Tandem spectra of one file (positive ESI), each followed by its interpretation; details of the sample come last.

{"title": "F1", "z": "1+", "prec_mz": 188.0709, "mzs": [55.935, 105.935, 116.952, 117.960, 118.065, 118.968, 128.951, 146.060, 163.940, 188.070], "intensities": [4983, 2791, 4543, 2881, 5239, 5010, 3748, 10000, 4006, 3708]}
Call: Best ion formula, uncertain: C11H10NO2+. Some main peaks are unassigned, so the spectrum may be mixed. It comes off at 32 s.

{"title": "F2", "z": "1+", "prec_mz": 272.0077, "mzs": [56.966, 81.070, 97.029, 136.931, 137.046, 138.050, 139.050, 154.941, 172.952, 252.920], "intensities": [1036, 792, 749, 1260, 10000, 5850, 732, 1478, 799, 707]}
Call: Low-mass fragments fit 97.029 C5H5O2+. Formula: undetermined. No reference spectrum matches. It comes off at 23 s.

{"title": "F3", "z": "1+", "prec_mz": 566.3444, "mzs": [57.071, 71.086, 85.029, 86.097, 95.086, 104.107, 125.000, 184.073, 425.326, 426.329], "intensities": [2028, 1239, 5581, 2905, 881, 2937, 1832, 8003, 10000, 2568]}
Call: The ion is C27H53NO9P+. It comes off at 180 s.
Peak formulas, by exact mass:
m/z 57.071 C4H9+
m/z 71.086 C5H11+
m/z 85.029 C4H5O2+
m/z 86.097 C5H12N+
m/z 95.086 C7H11+
m/z 104.107 C5H14NO+
m/z 125.000 C2H6O4P+
m/z 184.073 C5H15NO4P+

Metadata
Organism or sample type: Mus musculus
Acquired on: Q Exactive
Preparation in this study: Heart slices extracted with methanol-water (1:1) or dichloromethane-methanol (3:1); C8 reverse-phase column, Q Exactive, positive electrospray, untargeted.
Sample metadata: latitude and longitude as deposited: 35.19 N, 97.44 W; extract: methanol-water (1:1); material: heart slices; method: C8 column, positive mode, Q Exactive
Dataset: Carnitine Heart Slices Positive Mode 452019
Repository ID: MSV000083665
